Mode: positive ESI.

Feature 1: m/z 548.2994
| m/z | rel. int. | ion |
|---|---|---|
| 55.0531 | 3 |  |
| 69.0340 | 11 | C4H5O+ |
| 79.0524 | 4 |  |
| 83.0489 | 16 | C5H7O+ |
| 85.0279 | 8 | C4H5O2+ |
| 91.0538 | 2 |  |
| 91.9073 | 2 |  |
| 105.0695 | 3 |  |
| 111.0458 | 4 |  |
| 119.0852 | 100 | C9H11+ |
| 119.1407 | 3 |  |
| 120.0878 | 7 |  |
| 129.0527 | 4 |  |
| 133.0633 | 11 | C9H9O+ |
| 135.0803 | 4 |  |
| 199.1095 | 3 |  |
Annotation?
Likely formula C33H38O6 ([M+NH4]+, ion C33H42NO6+). A better scan would help confirm this. Confidence 0.84. Observed at 292 s.

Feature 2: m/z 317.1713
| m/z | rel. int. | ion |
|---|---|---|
| 119.0882 | 2 |  |
| 157.0842 | 3 | C8H13O3+ |
| 175.1066 | 3 |  |
| 247.1437 | 1 |  |
| 257.1518 | 25 |  |
| 257.8063 | 1 |  |
| 287.1815 | 5 |  |
| 317.1708 | 100 | C17H26NaO4+ precursor |
Which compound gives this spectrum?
Tentative composition C17H26NaO4+. Confidence 0.87. Observed at 277 s.
Possible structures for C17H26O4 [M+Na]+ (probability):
0.11 C=CC(C)(O)CCC1=C(C)C(=O)CC(OC(C)=O)C1(C)C
0.04 desacetylplectranthone, CC(=O)OC1C(C(C)C)CCC2(CO)CC(=O)C=C(C)C12
0.85 not listed

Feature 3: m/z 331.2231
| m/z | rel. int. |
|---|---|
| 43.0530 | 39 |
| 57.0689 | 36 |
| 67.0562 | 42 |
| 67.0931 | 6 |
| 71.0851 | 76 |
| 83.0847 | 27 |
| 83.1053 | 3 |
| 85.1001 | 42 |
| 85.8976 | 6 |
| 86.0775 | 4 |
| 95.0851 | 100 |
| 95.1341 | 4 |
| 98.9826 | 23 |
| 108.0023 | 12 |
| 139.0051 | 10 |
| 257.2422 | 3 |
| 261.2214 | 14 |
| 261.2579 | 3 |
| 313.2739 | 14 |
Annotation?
Small ions: 95.0851 C7H11+, 85.1001 C6H13+, 83.0847 C6H11+, 71.0851 C5H11+, 57.0689 C4H9+, 43.0530 C3H7+. Ranked ion formulas (unconfirmed): C19H32NaO3+ 0.18. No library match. Observed at 260 s.

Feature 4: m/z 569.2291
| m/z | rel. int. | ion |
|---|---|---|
| 60.0443 | 31 |  |
| 83.0852 | 100 | C6H11+ |
| 89.0590 | 99 |  |
| 99.9824 | 26 |  |
| 148.9719 | 16 |  |
What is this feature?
Likely formula C33H38O6 ([M+K]+, ion C33H38KO6+). Another ion of the same compound would help confirm this. Confidence 0.83. Observed at 291 s.

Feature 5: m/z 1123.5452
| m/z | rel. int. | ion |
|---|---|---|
| 55.0531 | 2 |  |
| 83.0485 | 24 | C5H7O+ |
| 237.1456 | 72 |  |
| 237.2023 | 2 |  |
| 238.1486 | 3 |  |
| 283.1513 | 3 |  |
| 291.1222 | 29 | C16H19O5+ |
| 473.2144 | 32 |  |
| 573.2673 | 100 |  |
| 573.3865 | 3 |  |
| 574.2737 | 4 |  |
Which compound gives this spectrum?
Tentative composition C58H84NaO20+. Confidence 0.89. Observed at 263 s.

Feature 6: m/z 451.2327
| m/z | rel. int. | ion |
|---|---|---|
| 41.0380 | 4 | C3H5+ |
| 43.0169 | 3 |  |
| 43.0535 | 3 |  |
| 57.0692 | 100 | C4H9+ |
| 67.0534 | 10 | C5H7+ |
| 105.0700 | 3 |  |
| 109.1004 | 15 | C8H13+ |
| 119.0474 | 3 |  |
| 127.1108 | 8 | C8H15O+ |
| 133.0643 | 10 | C9H9O+ |
| 137.0594 | 3 |  |
| 147.0431 | 3 |  |
| 161.0575 | 2 |  |
| 179.0684 | 2 |  |
| 209.0789 | 4 |  |
Which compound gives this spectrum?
Tentative composition C24H35O8+. The call may need more than this one scan. Confidence 0.62. Observed at 264 s.

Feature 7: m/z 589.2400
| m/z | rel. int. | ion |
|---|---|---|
| 43.0533 | 6 | C3H7+ |
| 55.0536 | 60 | C4H7+ |
| 55.0823 | 2 |  |
| 57.0689 | 16 | C4H9+ |
| 83.0486 | 100 | C5H7O+ |
| 83.0944 | 3 |  |
| 127.1106 | 11 | C8H15O+ |
| 133.0594 | 7 |  |
| 189.0898 | 9 | C12H13O2+ |
| 207.0385 | 4 |  |
| 209.0774 | 3 |  |
| 217.0863 | 11 | C13H13O3+ |
| 217.1131 | 3 |  |
| 219.1030 | 3 |  |
| 232.0720 | 10 | C13H12O4+• |
| 236.0975 | 10 |  |
| 253.1411 | 4 | C14H21O4+ |
Identity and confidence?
Likely formula C29H42O10 ([M+K]+, ion C29H42KO10+). Another ion of the same compound would help confirm this. Confidence 0.84. Observed at 268 s.

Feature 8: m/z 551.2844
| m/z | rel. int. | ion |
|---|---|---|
| 57.0693 | 15 | C4H9+ |
| 127.1111 | 34 | C8H15O+ |
| 143.0847 | 52 | C11H11+ |
| 160.0876 | 12 | C11H12O+• |
| 161.0954 | 37 | C11H13O+ |
| 171.0798 | 16 | C12H11O+ |
| 189.0897 | 21 | C12H13O2+ |
| 199.0746 | 26 | C13H11O2+ |
| 205.0851 | 30 | C12H13O3+ |
| 215.1062 | 17 | C14H15O2+ |
| 217.0853 | 72 | C13H13O3+ |
| 231.1009 | 49 | C14H15O3+ |
| 233.0806 | 12 | C13H13O4+ |
| 241.0854 | 11 | C15H13O3+ |
| 251.0920 | 14 | C13H15O5+ |
| 259.0956 | 47 | C15H15O4+ |
| 277.1067 | 100 | C15H17O5+ |
| 319.1519 | 20 | C18H23O5+ |
| 347.1491 | 25 | C19H23O6+ |
| 365.1586 | 33 | C19H25O7+ |
| 377.1949 | 19 | C21H29O6+ |
| 491.2627 | 88 | C27H39O8+ |
What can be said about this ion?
Tentative composition C29H43O10+. Confidence 0.78. Observed at 258 s.

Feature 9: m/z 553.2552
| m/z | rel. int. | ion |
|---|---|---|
| 124.0535 | 7 |  |
| 152.0453 | 6 | C8H8O3+• |
| 152.1046 | 1 |  |
| 246.8994 | 3 |  |
| 285.1107 | 17 | C17H17O4+ |
| 285.1784 | 1 |  |
| 287.0885 | 9 |  |
| 287.1207 | 1 |  |
| 338.1147 | 9 | C20H18O5+• |
| 338.1583 | 1 |  |
| 338.2086 | 1 |  |
| 345.8525 | 4 |  |
| 361.8940 | 1 |  |
| 403.2298 | 1 |  |
| 419.1801 | 19 | C24H28NaO5+ |
| 419.8357 | 3 |  |
| 420.1788 | 3 |  |
| 431.8810 | 1 |  |
| 549.8219 | 1 |  |
| 549.9757 | 1 |  |
| 550.7543 | 2 |  |
| 553.2539 | 100 | C33H38NaO6+ precursor |
What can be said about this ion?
Likely formula C33H38O6 ([M+Na]+, ion C33H38NaO6+). Another ion of the same compound would help confirm this. Confidence 0.83. Observed at 290 s.

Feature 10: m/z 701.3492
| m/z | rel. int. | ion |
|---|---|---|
| 43.0171 | 36 | C2H3O+ |
| 55.0548 | 55 | C4H7+ |
| 111.0040 | 32 | C3H4NaO3+ |
| 119.0834 | 14 |  |
| 143.0845 | 40 | C11H11+ |
| 175.1114 | 54 | C12H15O+ |
| 193.0628 | 47 |  |
| 197.0912 | 11 |  |
| 199.0763 | 39 |  |
| 211.0732 | 49 |  |
| 213.0920 | 68 |  |
| 231.1005 | 100 | C14H15O3+ |
| 239.1398 | 35 | C15H20NaO+ |
| 277.1042 | 24 |  |
| 281.1124 | 31 | C16H18NaO3+ |
| 387.1409 | 59 |  |
| 389.2341 | 34 |  |
| 391.2188 | 28 |  |
| 541.2795 | 78 | C31H41O8+ |
| 547.2973 | 25 | C32H44NaO6+ |
| 567.7540 | 27 |  |
| 660.2959 | 44 |  |
What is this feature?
Tentative composition C36H54NaO12+. A better scan would help confirm this. Confidence 0.86. Observed at 296 s.

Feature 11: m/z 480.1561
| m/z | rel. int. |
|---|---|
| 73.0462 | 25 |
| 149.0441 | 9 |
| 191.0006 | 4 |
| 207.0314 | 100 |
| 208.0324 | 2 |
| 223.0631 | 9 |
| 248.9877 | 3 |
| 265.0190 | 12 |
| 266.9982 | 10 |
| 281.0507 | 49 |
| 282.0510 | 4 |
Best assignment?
Likely siloxane background ion. Confidence 0.95. Observed at 264 s.

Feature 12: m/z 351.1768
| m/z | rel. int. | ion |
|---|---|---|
| 66.0052 | 3 |  |
| 83.0097 | 6 | C2H4NaO2+ |
| 150.0636 | 4 |  |
| 159.1132 | 5 |  |
| 187.1080 | 8 | C11H16NaO+ |
| 214.1313 | 17 | C13H19NaO+• |
| 215.1400 | 100 | C13H20NaO+ |
| 215.2139 | 3 |  |
| 228.1474 | 4 |  |
| 229.1545 | 15 | C14H22NaO+ |
| 231.1348 | 40 | C13H20NaO2+ |
| 246.1572 | 3 |  |
| 263.1211 | 4 |  |
| 273.1461 | 7 |  |
| 274.1534 | 17 |  |
| 288.1706 | 6 |  |
| 317.1708 | 15 |  |
| 318.0681 | 3 |  |
| 318.1751 | 5 |  |
| 319.1491 | 8 | C16H24NaO5+ |
| 333.1652 | 15 | C17H26NaO5+ |
| 351.1768 | 84 | C17H28NaO6+ precursor |
Which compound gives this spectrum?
Likely formula C17H28O6 ([M+Na]+, ion C17H28NaO6+). Confidence 0.74. Observed at 274 s.

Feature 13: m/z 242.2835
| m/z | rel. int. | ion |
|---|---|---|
| 41.0374 | 69 | C3H5+ |
| 41.0718 | 2 |  |
| 43.0541 | 100 | C3H7+ |
| 43.0779 | 8 |  |
| 43.2663 | 10 |  |
| 57.0696 | 38 | C4H9+ |
Annotation?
Composition C16H36N+; not identified further. Confidence 1.00. Observed at 286 s.

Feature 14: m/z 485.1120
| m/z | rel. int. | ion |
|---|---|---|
| 67.0538 | 37 | C5H7+ |
| 83.0481 | 87 | C5H7O+ |
| 105.0683 | 60 | C8H9+ |
| 105.0910 | 7 | C5H13O2+ |
| 150.0446 | 83 |  |
| 150.9468 | 86 |  |
| 151.0106 | 5 |  |
| 155.0130 | 44 |  |
| 186.2193 | 100 |  |
| 195.9942 | 36 |  |
| 209.0288 | 64 | C8H5F3N2Na+ |
| 209.0773 | 5 |  |
| 210.0306 | 81 |  |
| 210.1014 | 5 |  |
| 225.0644 | 88 |  |
| 225.1280 | 5 |  |
| 268.0130 | 18 |  |
| 283.0537 | 23 |  |
| 284.0462 | 15 |  |
| 333.2703 | 6 |  |
| 485.1113 | 30 | C23H21F3N2NaO3S+ precursor |
Which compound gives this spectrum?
Tentative composition C23H21F3N2NaO3S+. Another ion of the same compound would help confirm this. Confidence 0.80. Observed at 265 s.

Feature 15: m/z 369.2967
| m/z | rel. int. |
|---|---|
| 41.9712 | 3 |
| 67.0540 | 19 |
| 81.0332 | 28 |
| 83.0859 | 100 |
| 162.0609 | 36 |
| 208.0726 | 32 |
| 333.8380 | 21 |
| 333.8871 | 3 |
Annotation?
Small ions: 83.0859 C6H11+, 67.0540 C5H7+. No confident formula. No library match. Observed at 278 s.

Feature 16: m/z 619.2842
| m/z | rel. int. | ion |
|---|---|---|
| 115.0371 | 3 | C3H8NaO3+ |
| 265.0063 | 1 | C6H11NaO8P+ |
| 283.0181 | 14 |  |
| 319.2659 | 1 |  |
| 337.2776 | 1 |  |
| 357.0569 | 3 | C11H18O11P+ |
| 377.2642 | 3 |  |
| 436.9817 | 1 |  |
| 439.2207 | 19 | C21H37NaO6P+ |
| 439.3011 | 1 |  |
| 440.2284 | 1 |  |
| 442.1693 | 1 |  |
| 457.2330 | 1 |  |
| 543.1734 | 2 |  |
| 559.8375 | 3 |  |
| 601.2793 | 1 |  |
| 615.6818 | 1 |  |
| 617.6721 | 2 |  |
| 617.6973 | 1 |  |
| 619.2849 | 100 | C27H49NaO12P+ precursor |
Which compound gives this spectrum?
Likely formula C27H49O12P ([M+Na]+, ion C27H49NaO12P+). Confidence 0.93. Observed at 279 s.

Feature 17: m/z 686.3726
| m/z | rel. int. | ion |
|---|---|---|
| 83.0485 | 62 | C5H7O+ |
| 143.0843 | 57 | C11H11+ |
| 161.0956 | 22 | C11H13O+ |
| 171.0792 | 39 | C12H11O+ |
| 189.0900 | 36 | C12H13O2+ |
| 199.0735 | 32 | C13H11O2+ |
| 205.0861 | 19 | C12H13O3+ |
| 213.0884 | 17 |  |
| 215.1069 | 33 | C14H15O2+ |
| 217.0855 | 24 | C13H13O3+ |
| 231.1004 | 45 | C14H15O3+ |
| 233.1177 | 16 | C14H17O3+ |
| 249.1104 | 16 | C14H17O4+ |
| 251.0917 | 17 | C13H15O5+ |
| 259.0963 | 65 | C15H15O4+ |
| 271.1315 | 28 | C17H19O3+ |
| 277.1068 | 100 | C15H17O5+ |
| 319.1515 | 14 | C18H23O5+ |
| 347.1497 | 17 |  |
| 359.1486 | 28 | C20H23O6+ |
| 365.1592 | 28 | C19H25O7+ |
| 491.2628 | 17 | C27H39O8+ |
Identity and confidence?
[M+NH4]+ of C34H52O13; a weak lead is CC=C(C)C(=O)OC1C(C)=C2C(C1OC(=O)CCCCCCC)C(C)(OC(C)=O)CC(OC(=O)CCC)C(O)(C(C)(O)C(=O)O)C2O or something close to it. Confidence 0.51. Observed at 247 s.
Possible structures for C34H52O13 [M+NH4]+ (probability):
0.29 CC=C(C)C(=O)OC1C(C)=C2C(C1OC(=O)CCCCCCC)C(C)(OC(C)=O)CC(OC(=O)CCC)C(O)(C(C)(O)C(=O)O)C2O
0.71 not listed

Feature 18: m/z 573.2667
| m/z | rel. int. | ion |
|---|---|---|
| 43.0533 | 3 |  |
| 55.0536 | 33 | C4H7+ |
| 57.0694 | 24 | C4H9+ |
| 67.0536 | 4 | C5H7+ |
| 83.0488 | 100 | C5H7O+ from *C(=O)C(C)=CC |
| 83.0931 | 4 |  |
| 84.0534 | 5 |  |
| 109.1011 | 14 | C8H13+ |
| 127.1114 | 10 | C8H15O+ from *C(=O)CCCCCCC |
| 179.0706 | 2 |  |
| 191.0698 | 4 |  |
| 209.0798 | 12 | C11H13O4+ |
| 237.1451 | 19 | C12H22NaO3+ |
| 283.1527 | 2 |  |
| 473.2150 | 4 |  |
Annotation?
[M+Na]+ of C29H42O10, probably Neohelmanthicin B, CC=C(C)C(=O)OC(c1cc(OC)c2c(c1)OCO2)C(C)OC(=O)C(C)(O)C(C)OC(=O)CCCCCCC. Confidence 0.77. Observed at 262 s.
Possible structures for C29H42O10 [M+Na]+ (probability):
0.77 Neohelmanthicin B, CC=C(C)C(=O)OC(c1cc(OC)c2c(c1)OCO2)C(C)OC(=O)C(C)(O)C(C)OC(=O)CCCCCCC
0.23 not listed

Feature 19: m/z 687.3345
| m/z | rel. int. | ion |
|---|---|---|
| 57.0701 | 28 | C4H9+ |
| 73.0283 | 30 | C3H5O2+ |
| 119.0858 | 31 | C9H11+ |
| 133.1003 | 29 | C10H13+ |
| 160.1207 | 31 |  |
| 169.0626 | 23 | C10H10NaO+ |
| 172.0836 | 24 |  |
| 185.0941 | 32 |  |
| 189.0896 | 100 | C12H13O2+ |
| 195.0799 | 26 | C14H11O+ |
| 202.0977 | 29 | C13H14O2+• |
| 203.1068 | 29 | C13H15O2+ |
| 213.0904 | 45 | C14H13O2+ |
| 215.1040 | 31 |  |
| 226.1787 | 29 |  |
| 231.0989 | 45 |  |
| 237.0870 | 23 | C14H14NaO2+ |
| 251.0873 | 23 | C11H16NaO5+ |
| 277.2143 | 30 |  |
| 301.1408 | 23 |  |
| 351.1871 | 22 |  |
| 401.1598 | 26 | C22H25O7+ |
Best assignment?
Tentative composition C35H52NaO12+. A better scan would help confirm this. Confidence 0.79. Observed at 272 s.

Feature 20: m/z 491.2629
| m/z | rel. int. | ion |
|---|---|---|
| 43.0172 | 26 | C2H3O+ |
| 57.0690 | 56 | C4H9+ |
| 127.1112 | 40 | C8H15O+ |
| 143.0855 | 45 | C11H11+ |
| 160.0874 | 19 | C11H12O+• |
| 161.0958 | 28 | C11H13O+ |
| 171.0789 | 24 | C12H11O+ |
| 185.0953 | 15 | C13H13O+ |
| 188.0832 | 23 | C12H12O2+• |
| 189.0894 | 100 | C12H13O2+ |
| 199.0729 | 31 |  |
| 203.1062 | 26 | C13H15O2+ |
| 205.0848 | 25 | C12H13O3+ |
| 213.0920 | 26 |  |
| 215.1046 | 34 | C14H15O2+ |
| 217.0854 | 51 | C13H13O3+ |
| 231.1007 | 61 | C14H15O3+ |
| 233.0795 | 23 | C13H13O4+ |
| 249.1127 | 17 | C14H17O4+ |
| 251.0888 | 30 | C13H15O5+ |
| 259.0967 | 35 | C15H15O4+ |
| 277.1057 | 34 | C15H17O5+ |
What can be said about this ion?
Likely formula C27H38O8 ([M+H]+, ion C27H39O8+). A better scan would help confirm this. Confidence 0.76. Observed at 258 s.

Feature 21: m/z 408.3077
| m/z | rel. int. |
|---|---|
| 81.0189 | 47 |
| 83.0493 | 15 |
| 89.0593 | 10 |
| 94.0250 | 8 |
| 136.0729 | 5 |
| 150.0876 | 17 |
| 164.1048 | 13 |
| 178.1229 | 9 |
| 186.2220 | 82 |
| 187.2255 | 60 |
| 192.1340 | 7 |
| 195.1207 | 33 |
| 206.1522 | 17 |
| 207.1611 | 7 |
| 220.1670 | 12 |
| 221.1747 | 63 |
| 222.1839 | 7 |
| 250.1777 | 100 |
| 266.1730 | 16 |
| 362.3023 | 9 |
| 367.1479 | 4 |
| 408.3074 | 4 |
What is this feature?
Small ions: 89.0593 C4H9O2+, 83.0493 C5H7O+. Ranked ion formulas (unconfirmed): C24H42NO4+ 0.33. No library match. Observed at 297 s.

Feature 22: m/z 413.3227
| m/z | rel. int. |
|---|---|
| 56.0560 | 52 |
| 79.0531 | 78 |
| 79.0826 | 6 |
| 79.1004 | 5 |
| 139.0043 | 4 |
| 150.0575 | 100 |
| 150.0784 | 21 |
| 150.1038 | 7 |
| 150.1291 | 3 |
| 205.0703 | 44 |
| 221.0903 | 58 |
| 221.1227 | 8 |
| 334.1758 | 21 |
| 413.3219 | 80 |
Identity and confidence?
Tentative composition C22H46NaO5+. A better scan would help confirm this. Some main peaks are unassigned, so the spectrum may be mixed. Observed at 278 s.

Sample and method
Organism: Thapsia garganica
Preparation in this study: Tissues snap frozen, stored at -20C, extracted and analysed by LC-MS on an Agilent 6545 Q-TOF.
Project: Thapsia Chemical Defense
